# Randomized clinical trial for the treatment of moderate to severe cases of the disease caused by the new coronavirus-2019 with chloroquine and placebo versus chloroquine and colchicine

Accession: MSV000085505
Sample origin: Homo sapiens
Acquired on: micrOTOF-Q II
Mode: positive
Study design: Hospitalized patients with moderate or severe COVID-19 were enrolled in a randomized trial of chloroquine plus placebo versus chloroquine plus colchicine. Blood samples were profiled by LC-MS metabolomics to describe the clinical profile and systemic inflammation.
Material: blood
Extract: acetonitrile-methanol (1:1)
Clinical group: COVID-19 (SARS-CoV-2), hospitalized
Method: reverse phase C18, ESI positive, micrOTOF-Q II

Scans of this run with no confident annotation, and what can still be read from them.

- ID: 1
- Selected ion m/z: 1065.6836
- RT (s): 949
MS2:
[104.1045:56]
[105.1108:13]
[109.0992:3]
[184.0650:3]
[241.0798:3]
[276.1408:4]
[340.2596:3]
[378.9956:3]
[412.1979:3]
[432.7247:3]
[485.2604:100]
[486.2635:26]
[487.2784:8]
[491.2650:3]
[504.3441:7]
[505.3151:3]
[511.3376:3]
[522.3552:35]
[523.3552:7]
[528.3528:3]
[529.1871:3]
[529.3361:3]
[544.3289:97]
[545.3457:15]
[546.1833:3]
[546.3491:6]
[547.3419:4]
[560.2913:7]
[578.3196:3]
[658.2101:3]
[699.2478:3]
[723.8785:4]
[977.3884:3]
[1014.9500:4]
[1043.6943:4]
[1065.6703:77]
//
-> Ion formula probably C52H104N2NaO14P2+. This ion alone may not settle the call. Some main peaks are unassigned, so the spectrum may be mixed.

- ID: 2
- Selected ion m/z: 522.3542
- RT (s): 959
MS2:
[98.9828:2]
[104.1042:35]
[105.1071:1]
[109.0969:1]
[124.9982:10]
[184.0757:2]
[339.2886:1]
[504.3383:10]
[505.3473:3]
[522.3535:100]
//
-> Composition C26H53NO7P+; not identified further.

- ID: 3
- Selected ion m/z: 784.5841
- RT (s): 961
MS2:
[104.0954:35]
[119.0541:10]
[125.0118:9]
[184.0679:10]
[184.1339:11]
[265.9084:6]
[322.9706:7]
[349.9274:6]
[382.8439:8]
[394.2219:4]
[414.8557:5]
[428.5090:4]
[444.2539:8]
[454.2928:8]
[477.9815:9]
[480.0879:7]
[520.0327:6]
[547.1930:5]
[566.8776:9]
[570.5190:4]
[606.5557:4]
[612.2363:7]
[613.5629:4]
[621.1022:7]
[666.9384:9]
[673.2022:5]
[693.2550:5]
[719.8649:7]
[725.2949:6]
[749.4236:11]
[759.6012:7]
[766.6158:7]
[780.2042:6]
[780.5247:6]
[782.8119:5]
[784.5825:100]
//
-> Ion formula probably C44H83NO8P+.

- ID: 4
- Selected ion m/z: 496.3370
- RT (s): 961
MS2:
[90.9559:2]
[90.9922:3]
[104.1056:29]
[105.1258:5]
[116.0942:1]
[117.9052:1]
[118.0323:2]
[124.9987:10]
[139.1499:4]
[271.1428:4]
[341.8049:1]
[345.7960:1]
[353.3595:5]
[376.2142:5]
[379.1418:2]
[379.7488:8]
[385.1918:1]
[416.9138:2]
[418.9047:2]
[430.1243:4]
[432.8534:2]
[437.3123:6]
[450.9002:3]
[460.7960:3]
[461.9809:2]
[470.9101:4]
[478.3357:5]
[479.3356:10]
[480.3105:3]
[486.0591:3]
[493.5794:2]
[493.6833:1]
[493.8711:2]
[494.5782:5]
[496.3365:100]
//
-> Ion formula probably C24H51NO7P+. Class: Glycerophospholipids.
Peak assignments: 104.1056 C5H14NO+ | 124.9987 C2H6O4P+ | 271.1428 C14H24O3P+ | 480.3105 C23H47NO7P+ | 496.3365 C24H51NO7P+ precursor

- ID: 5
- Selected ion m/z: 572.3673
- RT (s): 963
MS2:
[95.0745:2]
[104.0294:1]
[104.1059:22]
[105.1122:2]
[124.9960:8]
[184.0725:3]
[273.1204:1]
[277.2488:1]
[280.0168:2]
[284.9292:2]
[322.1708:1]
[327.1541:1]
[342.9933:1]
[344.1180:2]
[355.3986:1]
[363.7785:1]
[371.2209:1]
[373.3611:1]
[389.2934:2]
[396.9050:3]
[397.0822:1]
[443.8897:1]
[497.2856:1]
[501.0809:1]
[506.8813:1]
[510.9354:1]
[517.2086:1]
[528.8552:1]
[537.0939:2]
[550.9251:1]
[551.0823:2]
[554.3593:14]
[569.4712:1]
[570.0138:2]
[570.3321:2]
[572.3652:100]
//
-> Probably LPC 22:4, C30H54NO7P, as [M+H]+.
Peak assignments: 104.1059 C5H14NO+ | 184.0725 C5H15NO4P+ | 277.2488 C19H33O+ | 327.1541 C13H28O7P+ | 554.3593 C30H53NO6P+ | 572.3652 C30H55NO7P+ precursor

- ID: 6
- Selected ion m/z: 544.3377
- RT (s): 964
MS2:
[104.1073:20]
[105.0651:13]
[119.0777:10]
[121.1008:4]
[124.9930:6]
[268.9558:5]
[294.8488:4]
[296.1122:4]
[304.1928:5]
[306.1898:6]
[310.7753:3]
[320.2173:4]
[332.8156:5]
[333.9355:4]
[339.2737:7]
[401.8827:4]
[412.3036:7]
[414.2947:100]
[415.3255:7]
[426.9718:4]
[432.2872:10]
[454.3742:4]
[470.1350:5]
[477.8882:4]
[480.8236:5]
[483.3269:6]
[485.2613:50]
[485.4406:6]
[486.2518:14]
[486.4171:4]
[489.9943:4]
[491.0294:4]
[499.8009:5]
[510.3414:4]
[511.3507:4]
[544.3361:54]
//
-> Tentatively the lipid LPC 18:1 (C26H52NO7P, [M+Na]+). This ion alone may not settle the call.
Peak assignments: 104.1073 C5H14NO+ | 121.1008 C9H13+ | 320.2173 C17H31NNaO3+ | 415.3255 C22H49NaO3P+ | 485.2613 C23H43NaO7P+ | 544.3361 C26H52NNaO7P+ precursor

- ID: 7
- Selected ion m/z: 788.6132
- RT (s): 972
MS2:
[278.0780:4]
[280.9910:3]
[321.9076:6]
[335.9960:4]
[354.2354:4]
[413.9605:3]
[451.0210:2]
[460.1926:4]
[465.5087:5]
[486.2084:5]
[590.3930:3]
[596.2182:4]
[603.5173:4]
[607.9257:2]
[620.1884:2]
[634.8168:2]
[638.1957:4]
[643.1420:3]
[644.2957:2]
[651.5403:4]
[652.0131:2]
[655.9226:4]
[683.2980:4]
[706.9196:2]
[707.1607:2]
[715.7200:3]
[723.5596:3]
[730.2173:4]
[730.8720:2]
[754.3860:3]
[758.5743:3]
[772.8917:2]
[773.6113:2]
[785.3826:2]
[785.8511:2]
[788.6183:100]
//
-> Ion formula probably C44H85NO8P+. The selected precursor is its M+2 isotope peak.

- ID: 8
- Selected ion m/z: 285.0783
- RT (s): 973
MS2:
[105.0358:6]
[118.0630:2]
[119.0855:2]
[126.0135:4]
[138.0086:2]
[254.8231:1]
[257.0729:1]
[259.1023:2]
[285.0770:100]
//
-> Small ions: 119.0855 C9H11+. Formula candidates: C13H17O5S+ (score 0.27, explains 73%). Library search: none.

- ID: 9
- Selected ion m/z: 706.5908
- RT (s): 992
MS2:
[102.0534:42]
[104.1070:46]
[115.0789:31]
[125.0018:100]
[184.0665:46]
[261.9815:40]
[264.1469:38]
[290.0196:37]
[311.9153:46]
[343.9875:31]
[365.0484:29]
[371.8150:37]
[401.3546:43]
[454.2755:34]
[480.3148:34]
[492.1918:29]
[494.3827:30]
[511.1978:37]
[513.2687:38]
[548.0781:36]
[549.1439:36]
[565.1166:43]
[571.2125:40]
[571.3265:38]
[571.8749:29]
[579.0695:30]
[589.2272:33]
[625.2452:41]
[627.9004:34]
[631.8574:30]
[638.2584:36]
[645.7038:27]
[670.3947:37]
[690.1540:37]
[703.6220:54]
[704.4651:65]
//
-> Ion formula probably C39H82N2O6P+. The selected precursor is its M+1 isotope peak.

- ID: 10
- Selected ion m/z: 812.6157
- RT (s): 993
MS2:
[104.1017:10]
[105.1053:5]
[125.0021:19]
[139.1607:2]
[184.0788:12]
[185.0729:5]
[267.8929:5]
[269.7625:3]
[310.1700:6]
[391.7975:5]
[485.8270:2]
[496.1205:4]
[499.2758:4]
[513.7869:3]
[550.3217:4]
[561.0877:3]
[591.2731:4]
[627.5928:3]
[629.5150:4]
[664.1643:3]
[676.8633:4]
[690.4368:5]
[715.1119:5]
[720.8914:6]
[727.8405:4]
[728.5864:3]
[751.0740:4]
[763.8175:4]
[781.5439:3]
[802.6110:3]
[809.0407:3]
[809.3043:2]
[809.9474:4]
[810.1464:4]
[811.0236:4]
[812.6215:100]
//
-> Tentatively the lipid PC 38:3 (C46H86NO8P, [M+H]+).

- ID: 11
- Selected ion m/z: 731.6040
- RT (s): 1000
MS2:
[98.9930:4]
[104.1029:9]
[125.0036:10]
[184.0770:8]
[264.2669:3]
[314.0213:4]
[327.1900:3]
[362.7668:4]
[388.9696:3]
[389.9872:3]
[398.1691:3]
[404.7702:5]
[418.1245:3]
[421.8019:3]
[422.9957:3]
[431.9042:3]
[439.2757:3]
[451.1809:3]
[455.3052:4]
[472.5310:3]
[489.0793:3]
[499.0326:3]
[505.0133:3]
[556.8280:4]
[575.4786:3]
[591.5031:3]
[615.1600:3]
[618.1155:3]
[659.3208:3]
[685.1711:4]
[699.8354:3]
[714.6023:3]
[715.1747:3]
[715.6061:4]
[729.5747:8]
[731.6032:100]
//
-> Ion formula probably C41H84N2O6P+.

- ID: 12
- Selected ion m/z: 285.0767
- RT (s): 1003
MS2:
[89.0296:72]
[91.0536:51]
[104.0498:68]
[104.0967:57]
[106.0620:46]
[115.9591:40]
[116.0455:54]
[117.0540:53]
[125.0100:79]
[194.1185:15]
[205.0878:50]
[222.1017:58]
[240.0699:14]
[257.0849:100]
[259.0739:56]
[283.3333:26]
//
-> Small ions: 117.0540 C5H9O3+, 104.0498 C7H6N+. No formula scored well. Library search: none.

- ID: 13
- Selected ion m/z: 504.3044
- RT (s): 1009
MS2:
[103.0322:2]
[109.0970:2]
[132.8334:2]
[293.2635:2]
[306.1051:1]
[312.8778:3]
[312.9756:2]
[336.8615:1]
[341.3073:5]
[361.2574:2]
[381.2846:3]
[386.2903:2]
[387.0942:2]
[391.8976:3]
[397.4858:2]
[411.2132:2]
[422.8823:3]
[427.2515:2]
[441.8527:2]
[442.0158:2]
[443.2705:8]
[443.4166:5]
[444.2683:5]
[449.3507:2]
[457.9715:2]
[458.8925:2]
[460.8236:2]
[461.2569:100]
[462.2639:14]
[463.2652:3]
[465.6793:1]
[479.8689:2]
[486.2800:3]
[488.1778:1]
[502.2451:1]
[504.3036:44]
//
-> Ion formula probably C23H48NNaO7P+. A better scan would help confirm this. Some main peaks are unassigned, so the spectrum may be mixed.

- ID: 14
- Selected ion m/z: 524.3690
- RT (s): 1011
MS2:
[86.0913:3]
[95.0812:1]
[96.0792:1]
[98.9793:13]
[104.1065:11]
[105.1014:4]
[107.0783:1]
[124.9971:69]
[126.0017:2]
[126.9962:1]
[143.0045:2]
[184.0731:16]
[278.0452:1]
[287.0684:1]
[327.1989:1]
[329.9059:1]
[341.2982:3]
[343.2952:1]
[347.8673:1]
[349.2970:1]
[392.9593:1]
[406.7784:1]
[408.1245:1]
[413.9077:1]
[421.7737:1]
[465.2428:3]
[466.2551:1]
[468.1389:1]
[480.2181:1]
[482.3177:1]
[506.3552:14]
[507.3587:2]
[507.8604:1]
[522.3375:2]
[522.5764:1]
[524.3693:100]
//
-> Composition C26H55NO7P+; not identified further.

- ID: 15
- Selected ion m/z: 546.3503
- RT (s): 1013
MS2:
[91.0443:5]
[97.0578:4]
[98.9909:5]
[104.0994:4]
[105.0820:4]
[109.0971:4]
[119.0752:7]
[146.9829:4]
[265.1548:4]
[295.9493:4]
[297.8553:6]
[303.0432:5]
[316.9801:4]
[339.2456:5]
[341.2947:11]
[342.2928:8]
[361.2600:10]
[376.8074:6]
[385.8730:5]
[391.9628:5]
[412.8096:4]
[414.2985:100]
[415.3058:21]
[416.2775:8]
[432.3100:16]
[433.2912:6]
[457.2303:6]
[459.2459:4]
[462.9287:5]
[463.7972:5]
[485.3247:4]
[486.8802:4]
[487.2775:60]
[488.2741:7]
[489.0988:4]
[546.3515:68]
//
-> C26H54NNaO7P+; most likely C26H54NO7P as [M+Na]+. No structure assigned. This ion alone may not settle the call.
Peak assignments: 459.2459 C21H41NaO7P+ | 487.2775 C23H45NaO7P+ | 488.2741 C22H44NNaO7P+ | 546.3515 C26H54NNaO7P+ precursor
